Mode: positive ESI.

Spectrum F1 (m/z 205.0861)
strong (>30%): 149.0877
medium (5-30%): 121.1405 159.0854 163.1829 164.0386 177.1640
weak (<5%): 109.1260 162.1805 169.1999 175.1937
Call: The ion is C12H13O3+. This scan alone may not settle the call. Some main peaks are unassigned, so the spectrum may be mixed. Eluted at 13.9 min.

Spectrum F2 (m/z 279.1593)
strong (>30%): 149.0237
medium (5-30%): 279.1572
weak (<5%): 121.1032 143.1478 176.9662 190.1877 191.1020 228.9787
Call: [M+H]+ of C16H22O4; a weak lead is Dibutyl phthalate, CCCCOC(=O)c1ccccc1C(=O)OCCCC or something close to it. Likely class: Benzene and substituted derivatives. Confidence 0.52. Eluted at 14.1 min.
Candidates for C16H22O4 [M+H]+, with the chance of each: Dibutyl phthalate, CCCCOC(=O)c1ccccc1C(=O)OCCCC, p=52% | Diisobutyl phthalate, CC(C)COC(=O)c1ccccc1C(=O)OCC(C)C, p=5% | Octyl hydrogen phthalate, CCCCCCCCOC(=O)c1ccccc1C(=O)O, p=5% | other, p=38%
Fragment ions: 279.1572 = precursor | 149.0237 = C8H5O3+

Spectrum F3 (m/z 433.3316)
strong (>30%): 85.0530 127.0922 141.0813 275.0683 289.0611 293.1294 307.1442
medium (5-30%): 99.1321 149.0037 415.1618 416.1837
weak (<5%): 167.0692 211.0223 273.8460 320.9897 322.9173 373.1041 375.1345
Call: Ion formula probably C27H45O4+. This scan alone may not settle the call. Some main peaks are unassigned, so the spectrum may be mixed. Eluted at 14.1 min.

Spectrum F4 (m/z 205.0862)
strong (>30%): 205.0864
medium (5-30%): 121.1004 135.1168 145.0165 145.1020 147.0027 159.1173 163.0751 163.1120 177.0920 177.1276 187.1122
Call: The ion is C12H13O3+. This scan alone may not settle the call. Eluted at 14.1 min.

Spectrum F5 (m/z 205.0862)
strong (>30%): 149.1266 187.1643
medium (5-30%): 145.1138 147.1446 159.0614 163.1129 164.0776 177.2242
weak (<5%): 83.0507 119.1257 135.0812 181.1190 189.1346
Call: The ion is C12H13O3+. This scan alone may not settle the call. Some main peaks are unassigned, so the spectrum may be mixed. Eluted at 14.1 min.

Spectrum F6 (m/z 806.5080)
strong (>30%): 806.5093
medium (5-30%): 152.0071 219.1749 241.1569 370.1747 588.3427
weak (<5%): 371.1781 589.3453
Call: [M+Na]+ of C48H69N3O6; a weak lead is CC(C)Cc1cc(Cn2c(=O)n(Cc3cc(CC(C)C)c(O)c(C(C)(C)C)c3)c(=O)n(Cc3cc(CC(C)C)c(O)c(C(C)(C)C)c3)c2=O)cc(C(C)(C)C)c1O or something close to it. Likely class: Benzene and substituted derivatives. Confidence 0.51. Eluted at 14.1 min.
Candidates for C48H69N3O6 [M+Na]+, with the chance of each: Irganox 3114, CC(C)(C)c1cc(Cn2c(=O)n(Cc3cc(C(C)(C)C)c(O)c(C(C)(C)C)c3)c(=O)n(Cc3cc(C(C)(C)C)c(O)c(C(C)(C)C)c3)c2=O)cc(C(C)(C)C)c1O, p=30% | CC(C)Cc1cc(Cn2c(=O)n(Cc3cc(CC(C)C)c(O)c(C(C)(C)C)c3)c(=O)n(Cc3cc(CC(C)C)c(O)c(C(C)(C)C)c3)c2=O)cc(C(C)(C)C)c1O, p=3% | other, p=67%
Fragment ions: 806.5093 = precursor | 370.1747 = C18H25N3NaO4+ | 241.1569 = C15H22NaO+ | 219.1749 = C15H23O+ | 152.0071 = C3H3N3NaO3+

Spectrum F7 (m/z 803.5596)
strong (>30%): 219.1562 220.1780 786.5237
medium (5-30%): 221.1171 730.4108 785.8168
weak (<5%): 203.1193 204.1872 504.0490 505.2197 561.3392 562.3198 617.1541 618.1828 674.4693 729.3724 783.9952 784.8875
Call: Ion formula probably C48H73N4O6+. What was isolated is the M+2 isotope of that ion. Eluted at 14.2 min.

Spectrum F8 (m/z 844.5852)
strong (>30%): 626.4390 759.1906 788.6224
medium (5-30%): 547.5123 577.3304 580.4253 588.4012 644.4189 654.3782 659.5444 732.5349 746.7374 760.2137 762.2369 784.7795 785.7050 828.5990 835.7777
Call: Ion formula probably C49H83NO8P+. Eluted at 14.2 min.

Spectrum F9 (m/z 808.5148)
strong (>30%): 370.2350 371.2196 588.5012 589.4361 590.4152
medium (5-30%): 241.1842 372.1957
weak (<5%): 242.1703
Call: Ion formula probably C48H69N3NaO6+. What was isolated is the M+2 isotope of that ion. Confidence 0.60. Eluted at 14.2 min.

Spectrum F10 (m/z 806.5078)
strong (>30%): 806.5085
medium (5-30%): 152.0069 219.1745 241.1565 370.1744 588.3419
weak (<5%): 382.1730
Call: [M+Na]+ of C48H69N3O6; a weak lead is CC(C)Cc1cc(Cn2c(=O)n(Cc3cc(CC(C)C)c(O)c(C(C)(C)C)c3)c(=O)n(Cc3cc(CC(C)C)c(O)c(C(C)(C)C)c3)c2=O)cc(C(C)(C)C)c1O or something close to it. Likely class: Benzene and substituted derivatives. Confidence 0.51. Eluted at 14.3 min.
Candidates for C48H69N3O6 [M+Na]+, with the chance of each: Irganox 3114, CC(C)(C)c1cc(Cn2c(=O)n(Cc3cc(C(C)(C)C)c(O)c(C(C)(C)C)c3)c(=O)n(Cc3cc(C(C)(C)C)c(O)c(C(C)(C)C)c3)c2=O)cc(C(C)(C)C)c1O, p=30% | CC(C)Cc1cc(Cn2c(=O)n(Cc3cc(CC(C)C)c(O)c(C(C)(C)C)c3)c(=O)n(Cc3cc(CC(C)C)c(O)c(C(C)(C)C)c3)c2=O)cc(C(C)(C)C)c1O, p=3% | other, p=67%
Fragment ions: 806.5085 = precursor | 370.1744 = C18H25N3NaO4+ | 241.1565 = C15H22NaO+ | 219.1745 = C15H23O+ | 152.0069 = C3H3N3NaO3+

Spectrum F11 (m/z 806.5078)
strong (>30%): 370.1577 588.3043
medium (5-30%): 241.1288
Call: Ion C48H69N3NaO6+, likely [M+Na]+ of C48H69N3O6; structure open. Likely class: Benzene and substituted derivatives. This scan alone may not settle the call. Confidence 0.75. Eluted at 14.3 min.
Candidates for C48H69N3O6 [M+Na]+, with the chance of each: Irganox 3114, CC(C)(C)c1cc(Cn2c(=O)n(Cc3cc(C(C)(C)C)c(O)c(C(C)(C)C)c3)c(=O)n(Cc3cc(C(C)(C)C)c(O)c(C(C)(C)C)c3)c2=O)cc(C(C)(C)C)c1O, p=30% | other, p=70%
Fragment ions: 588.3043 = C32H43N3NaO6+

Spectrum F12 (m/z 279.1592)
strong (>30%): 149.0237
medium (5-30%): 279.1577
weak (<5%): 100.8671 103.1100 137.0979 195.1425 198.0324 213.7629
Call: [M+H]+ of C16H22O4; a weak lead is Dibutyl phthalate, CCCCOC(=O)c1ccccc1C(=O)OCCCC or something close to it. Likely class: Benzene and substituted derivatives. Confidence 0.52. Eluted at 14.4 min.
Candidates for C16H22O4 [M+H]+, with the chance of each: Dibutyl phthalate, CCCCOC(=O)c1ccccc1C(=O)OCCCC, p=52% | Diisobutyl phthalate, CC(C)COC(=O)c1ccccc1C(=O)OCC(C)C, p=7% | Octyl hydrogen phthalate, CCCCCCCCOC(=O)c1ccccc1C(=O)O, p=6% | other, p=35%
Fragment ions: 279.1577 = precursor | 149.0237 = C8H5O3+

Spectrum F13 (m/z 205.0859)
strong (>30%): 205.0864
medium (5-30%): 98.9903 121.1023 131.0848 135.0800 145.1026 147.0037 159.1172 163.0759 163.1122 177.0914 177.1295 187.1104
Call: Ion formula probably C12H13O3+. This scan alone may not settle the call. Eluted at 14.4 min.

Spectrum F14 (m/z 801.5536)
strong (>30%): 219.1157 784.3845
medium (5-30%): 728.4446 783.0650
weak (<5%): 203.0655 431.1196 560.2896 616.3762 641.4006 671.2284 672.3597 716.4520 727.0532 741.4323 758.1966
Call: Ion formula probably C48H73N4O6+. This ion alone may not settle the call. Eluted at 14.5 min.

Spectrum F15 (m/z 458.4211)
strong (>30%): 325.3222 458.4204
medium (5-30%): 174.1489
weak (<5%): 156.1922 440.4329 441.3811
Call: Ion formula probably C27H56NO4+. Eluted at 14.5 min.

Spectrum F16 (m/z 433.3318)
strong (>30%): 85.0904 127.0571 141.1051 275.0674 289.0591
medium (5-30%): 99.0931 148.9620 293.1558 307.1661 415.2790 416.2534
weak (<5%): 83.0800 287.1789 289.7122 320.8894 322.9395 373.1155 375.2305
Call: Ion formula probably C27H45O4+. This scan alone may not settle the call. Some main peaks are unassigned, so the spectrum may be mixed. Eluted at 14.6 min.

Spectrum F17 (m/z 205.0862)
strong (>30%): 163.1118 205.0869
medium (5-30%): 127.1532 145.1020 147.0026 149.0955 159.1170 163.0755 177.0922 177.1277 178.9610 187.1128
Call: Ion formula probably C12H13O3+. This scan alone may not settle the call. Eluted at 14.6 min.

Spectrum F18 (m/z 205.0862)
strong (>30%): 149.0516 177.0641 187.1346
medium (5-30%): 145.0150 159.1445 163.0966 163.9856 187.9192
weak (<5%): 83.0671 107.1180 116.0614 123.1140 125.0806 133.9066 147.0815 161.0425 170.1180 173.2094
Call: Ion formula probably C12H13O3+. This scan alone may not settle the call. Some main peaks are unassigned, so the spectrum may be mixed. Eluted at 14.6 min.

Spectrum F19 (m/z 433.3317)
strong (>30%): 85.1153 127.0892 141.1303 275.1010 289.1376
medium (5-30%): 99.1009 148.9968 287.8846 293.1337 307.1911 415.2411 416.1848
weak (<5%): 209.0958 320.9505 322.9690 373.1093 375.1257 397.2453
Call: Ion formula probably C27H45O4+. This scan alone may not settle the call. Some main peaks are unassigned, so the spectrum may be mixed. Eluted at 14.8 min.

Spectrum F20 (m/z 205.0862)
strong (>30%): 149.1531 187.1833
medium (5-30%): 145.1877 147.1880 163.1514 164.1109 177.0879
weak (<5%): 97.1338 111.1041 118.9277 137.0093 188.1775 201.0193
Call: Ion formula probably C12H13O3+. This scan alone may not settle the call. Some main peaks are unassigned, so the spectrum may be mixed. Eluted at 14.8 min.

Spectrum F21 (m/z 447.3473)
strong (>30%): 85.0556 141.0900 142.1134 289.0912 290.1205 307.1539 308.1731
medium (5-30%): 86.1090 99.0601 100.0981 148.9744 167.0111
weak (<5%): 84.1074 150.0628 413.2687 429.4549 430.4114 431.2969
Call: Ion formula probably C28H47O4+. This scan alone may not settle the call. Some main peaks are unassigned, so the spectrum may be mixed. Eluted at 14.8 min.

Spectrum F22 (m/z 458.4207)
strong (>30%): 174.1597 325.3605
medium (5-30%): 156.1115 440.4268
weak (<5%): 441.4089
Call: The ion is C27H56NO4+. This scan alone may not settle the call. Eluted at 14.8 min.

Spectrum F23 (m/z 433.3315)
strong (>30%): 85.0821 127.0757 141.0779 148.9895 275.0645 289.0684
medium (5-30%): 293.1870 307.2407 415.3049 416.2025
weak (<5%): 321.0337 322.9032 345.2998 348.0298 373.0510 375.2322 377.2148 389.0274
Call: Ion formula probably C27H45O4+. This scan alone may not settle the call. Some main peaks are unassigned, so the spectrum may be mixed. Eluted at 14.9 min.

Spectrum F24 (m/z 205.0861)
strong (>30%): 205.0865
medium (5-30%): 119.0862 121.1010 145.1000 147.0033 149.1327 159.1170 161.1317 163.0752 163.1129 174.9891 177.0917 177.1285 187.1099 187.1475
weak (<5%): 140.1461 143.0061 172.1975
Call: Ion formula probably C12H13O3+. This scan alone may not settle the call. Eluted at 14.9 min.

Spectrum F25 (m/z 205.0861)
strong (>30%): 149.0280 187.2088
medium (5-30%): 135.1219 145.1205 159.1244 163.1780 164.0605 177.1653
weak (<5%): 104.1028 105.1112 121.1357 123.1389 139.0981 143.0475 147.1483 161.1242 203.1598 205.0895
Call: The ion is C12H13O3+. This scan alone may not settle the call. Some main peaks are unassigned, so the spectrum may be mixed. Eluted at 14.9 min.

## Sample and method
Sample origin: Homo sapiens
Instrument: LTQ Velos ETD
Sample metadata: method: lipidomics LC-MS/MS positive mode; clinical group: reference population (no known metabolic disease); material: cerebrospinal fluid
Study: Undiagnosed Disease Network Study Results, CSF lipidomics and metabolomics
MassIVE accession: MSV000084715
